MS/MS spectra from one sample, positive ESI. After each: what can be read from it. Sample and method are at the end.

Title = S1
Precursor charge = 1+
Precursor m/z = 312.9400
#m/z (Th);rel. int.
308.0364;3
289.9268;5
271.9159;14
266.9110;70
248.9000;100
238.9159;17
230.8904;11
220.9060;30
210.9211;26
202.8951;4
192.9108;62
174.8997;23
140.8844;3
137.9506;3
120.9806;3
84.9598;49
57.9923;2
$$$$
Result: Reads as inorganic or metal-containing ion. tR 6.4 min.

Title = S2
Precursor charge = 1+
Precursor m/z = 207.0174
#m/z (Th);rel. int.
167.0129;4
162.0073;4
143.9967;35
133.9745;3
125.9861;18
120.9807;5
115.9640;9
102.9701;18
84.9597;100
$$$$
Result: Reads as inorganic or metal-containing ion. tR 6.4 min.

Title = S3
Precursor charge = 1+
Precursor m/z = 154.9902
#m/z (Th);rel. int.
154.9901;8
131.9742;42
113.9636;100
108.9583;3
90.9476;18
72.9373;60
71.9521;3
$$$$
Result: Reads as inorganic or metal-containing ion. tR 6.4 min.

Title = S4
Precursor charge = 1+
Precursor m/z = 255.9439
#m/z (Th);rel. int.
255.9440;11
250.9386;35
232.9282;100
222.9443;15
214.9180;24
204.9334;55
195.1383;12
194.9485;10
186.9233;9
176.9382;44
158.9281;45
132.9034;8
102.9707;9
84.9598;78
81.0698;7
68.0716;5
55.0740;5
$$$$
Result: Reads as inorganic or metal-containing ion. tR 6.4 min.

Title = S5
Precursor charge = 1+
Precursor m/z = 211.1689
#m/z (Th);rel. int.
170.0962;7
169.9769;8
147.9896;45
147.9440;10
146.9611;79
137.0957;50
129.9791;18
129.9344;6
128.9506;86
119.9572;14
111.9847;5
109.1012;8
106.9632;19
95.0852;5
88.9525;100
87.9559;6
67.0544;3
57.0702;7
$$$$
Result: Tentative composition C13H23O2+. Some main peaks are unassigned, so the spectrum may be mixed. tR 6.4 min.

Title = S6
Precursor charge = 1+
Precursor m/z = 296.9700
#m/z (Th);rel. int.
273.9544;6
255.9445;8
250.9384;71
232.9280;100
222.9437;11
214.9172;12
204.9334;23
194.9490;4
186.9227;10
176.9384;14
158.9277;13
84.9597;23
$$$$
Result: Reads as inorganic or metal-containing ion. tR 6.4 min.

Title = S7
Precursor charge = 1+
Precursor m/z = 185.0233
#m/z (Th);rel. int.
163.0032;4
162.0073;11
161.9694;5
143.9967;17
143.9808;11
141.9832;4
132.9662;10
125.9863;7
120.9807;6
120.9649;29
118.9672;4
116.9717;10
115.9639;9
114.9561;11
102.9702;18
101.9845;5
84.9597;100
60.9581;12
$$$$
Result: Reads as inorganic or metal-containing ion. tR 6.5 min.

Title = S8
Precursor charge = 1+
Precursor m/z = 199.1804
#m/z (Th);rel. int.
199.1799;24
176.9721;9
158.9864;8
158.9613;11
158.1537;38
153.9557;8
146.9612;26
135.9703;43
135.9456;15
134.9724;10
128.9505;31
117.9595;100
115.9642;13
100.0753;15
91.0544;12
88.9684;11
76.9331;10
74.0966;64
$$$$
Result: Tentative composition C11H23N2O+. Some main peaks are unassigned, so the spectrum may be mixed. tR 6.5 min.

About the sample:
MS platform: Q Exactive
This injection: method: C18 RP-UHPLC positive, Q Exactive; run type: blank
Study: cheese cultures - Jan 2018
